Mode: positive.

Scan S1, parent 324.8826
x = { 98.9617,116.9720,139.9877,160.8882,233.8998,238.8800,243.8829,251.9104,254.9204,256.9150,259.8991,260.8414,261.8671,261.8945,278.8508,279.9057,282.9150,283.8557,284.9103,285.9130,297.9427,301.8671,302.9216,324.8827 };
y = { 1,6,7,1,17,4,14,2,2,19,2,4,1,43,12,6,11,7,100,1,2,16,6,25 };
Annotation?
Reads as inorganic or metal-containing ion. It comes off at 25.5 min.

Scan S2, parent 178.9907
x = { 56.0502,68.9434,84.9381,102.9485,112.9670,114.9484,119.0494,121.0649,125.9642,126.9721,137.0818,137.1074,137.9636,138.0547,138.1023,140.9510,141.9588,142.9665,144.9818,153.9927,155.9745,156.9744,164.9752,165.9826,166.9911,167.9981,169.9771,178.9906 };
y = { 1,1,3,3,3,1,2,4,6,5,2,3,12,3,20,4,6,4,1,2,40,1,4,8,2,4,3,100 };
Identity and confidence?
Reads as inorganic or metal-containing ion. It comes off at 25.5 min.

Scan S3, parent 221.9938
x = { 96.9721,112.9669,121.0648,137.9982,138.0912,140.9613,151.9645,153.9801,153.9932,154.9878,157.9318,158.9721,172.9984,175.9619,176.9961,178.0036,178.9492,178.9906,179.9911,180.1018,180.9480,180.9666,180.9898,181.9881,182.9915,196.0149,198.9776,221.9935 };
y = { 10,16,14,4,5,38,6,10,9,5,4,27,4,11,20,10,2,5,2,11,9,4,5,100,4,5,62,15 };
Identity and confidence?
Reads as iron adduct ion (FeC4H10N2O5+). It comes off at 25.5 min.

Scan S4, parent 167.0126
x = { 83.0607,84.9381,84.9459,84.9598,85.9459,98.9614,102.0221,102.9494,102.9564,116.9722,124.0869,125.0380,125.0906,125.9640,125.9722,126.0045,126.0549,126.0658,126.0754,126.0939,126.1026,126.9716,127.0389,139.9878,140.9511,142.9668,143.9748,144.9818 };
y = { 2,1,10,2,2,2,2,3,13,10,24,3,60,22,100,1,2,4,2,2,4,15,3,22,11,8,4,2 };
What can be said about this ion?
Reads as iron adduct ion (FeC5H12ONa+). This scan alone may not settle the call. It comes off at 25.5 min.

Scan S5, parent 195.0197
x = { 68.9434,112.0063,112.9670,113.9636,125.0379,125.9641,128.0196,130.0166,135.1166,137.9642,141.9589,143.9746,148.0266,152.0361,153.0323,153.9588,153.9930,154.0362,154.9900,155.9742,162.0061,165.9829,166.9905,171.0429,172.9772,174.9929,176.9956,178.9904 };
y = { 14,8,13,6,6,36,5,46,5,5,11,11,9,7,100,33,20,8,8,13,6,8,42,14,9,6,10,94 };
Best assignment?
No confident formula. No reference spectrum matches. It comes off at 25.5 min.

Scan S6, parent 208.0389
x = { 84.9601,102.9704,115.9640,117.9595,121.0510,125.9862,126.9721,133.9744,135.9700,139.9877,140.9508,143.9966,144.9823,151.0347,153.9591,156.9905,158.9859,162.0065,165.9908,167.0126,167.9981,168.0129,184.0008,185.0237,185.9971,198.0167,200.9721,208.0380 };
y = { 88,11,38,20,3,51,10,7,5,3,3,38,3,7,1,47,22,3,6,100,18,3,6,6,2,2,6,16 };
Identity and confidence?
Reads as calcium adduct ion (CaC7H10N3O2+). It comes off at 25.5 min.

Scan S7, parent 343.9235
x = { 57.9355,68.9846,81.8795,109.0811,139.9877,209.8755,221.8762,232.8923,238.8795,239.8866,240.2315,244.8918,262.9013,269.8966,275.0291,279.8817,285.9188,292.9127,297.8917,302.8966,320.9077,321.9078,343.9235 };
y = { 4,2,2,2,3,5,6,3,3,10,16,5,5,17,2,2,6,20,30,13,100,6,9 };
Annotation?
Reads as inorganic or metal-containing ion. It comes off at 25.5 min.

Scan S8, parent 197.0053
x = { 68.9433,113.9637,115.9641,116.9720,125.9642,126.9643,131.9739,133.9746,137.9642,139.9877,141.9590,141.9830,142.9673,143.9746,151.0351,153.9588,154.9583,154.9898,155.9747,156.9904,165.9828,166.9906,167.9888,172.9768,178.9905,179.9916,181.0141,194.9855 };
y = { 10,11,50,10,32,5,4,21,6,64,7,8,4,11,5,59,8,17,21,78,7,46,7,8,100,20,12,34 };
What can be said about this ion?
Reads as inorganic or metal-containing ion. It comes off at 25.5 min.

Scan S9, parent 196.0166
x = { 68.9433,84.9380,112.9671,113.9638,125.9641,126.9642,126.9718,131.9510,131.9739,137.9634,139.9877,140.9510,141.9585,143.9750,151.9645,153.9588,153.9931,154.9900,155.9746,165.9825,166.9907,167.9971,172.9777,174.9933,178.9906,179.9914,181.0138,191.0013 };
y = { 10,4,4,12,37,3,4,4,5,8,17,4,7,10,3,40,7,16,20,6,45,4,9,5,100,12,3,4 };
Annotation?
Reads as inorganic or metal-containing ion. It comes off at 25.5 min.

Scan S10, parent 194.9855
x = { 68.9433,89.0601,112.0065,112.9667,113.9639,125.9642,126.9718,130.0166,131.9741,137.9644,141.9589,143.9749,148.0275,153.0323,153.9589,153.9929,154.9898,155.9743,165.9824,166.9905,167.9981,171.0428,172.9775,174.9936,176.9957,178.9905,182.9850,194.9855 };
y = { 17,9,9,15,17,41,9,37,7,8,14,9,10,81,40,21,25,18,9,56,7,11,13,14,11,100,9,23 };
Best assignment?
Precursor loses CO to 166.9905. No confident formula. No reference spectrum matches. It comes off at 25.5 min.

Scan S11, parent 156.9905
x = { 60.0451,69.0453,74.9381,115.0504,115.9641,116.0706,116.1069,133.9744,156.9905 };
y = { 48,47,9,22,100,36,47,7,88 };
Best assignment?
No confident formula. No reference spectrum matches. It comes off at 25.5 min.

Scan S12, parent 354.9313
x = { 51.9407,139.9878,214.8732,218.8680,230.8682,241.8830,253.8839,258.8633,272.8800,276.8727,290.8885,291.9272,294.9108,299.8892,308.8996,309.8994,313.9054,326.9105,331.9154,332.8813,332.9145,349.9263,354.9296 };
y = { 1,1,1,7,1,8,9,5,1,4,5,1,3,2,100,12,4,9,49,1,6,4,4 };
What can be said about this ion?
Reads as inorganic or metal-containing ion. It comes off at 25.6 min.

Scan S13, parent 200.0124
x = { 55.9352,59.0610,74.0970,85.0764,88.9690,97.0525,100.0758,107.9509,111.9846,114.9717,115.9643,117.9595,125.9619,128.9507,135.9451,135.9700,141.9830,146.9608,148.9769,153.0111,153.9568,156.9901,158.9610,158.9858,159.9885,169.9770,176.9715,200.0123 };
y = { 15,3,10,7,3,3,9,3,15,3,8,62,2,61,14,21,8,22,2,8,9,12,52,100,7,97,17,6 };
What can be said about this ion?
Reads as inorganic or metal-containing ion. It comes off at 25.6 min.

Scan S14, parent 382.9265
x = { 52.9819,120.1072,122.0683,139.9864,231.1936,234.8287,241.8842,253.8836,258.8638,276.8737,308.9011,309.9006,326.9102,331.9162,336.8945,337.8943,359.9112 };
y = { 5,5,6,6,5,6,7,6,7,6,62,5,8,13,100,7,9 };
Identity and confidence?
Reads as inorganic or metal-containing ion. It comes off at 25.6 min.

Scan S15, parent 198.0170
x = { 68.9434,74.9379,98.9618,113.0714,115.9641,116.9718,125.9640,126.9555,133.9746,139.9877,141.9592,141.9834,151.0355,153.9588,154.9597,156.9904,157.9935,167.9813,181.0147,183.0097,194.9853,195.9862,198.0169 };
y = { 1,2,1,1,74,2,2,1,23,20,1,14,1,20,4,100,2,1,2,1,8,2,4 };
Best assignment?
Reads as inorganic or metal-containing ion. It comes off at 25.6 min.

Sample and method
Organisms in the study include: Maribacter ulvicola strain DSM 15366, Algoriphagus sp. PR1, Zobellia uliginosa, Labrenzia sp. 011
Preparation in this study: Cultures in marine broth; SPE extraction eluted with 20, 50 and 100% methanol; analysed by high-resolution ESI LC-MS/MS.
Medium: marine broth
Extract: SPE with methanol steps (20, 50, 100%)
Dataset: SPE extracts of four marine bacteria cultured in marine broth
Tags: Marine bacteria
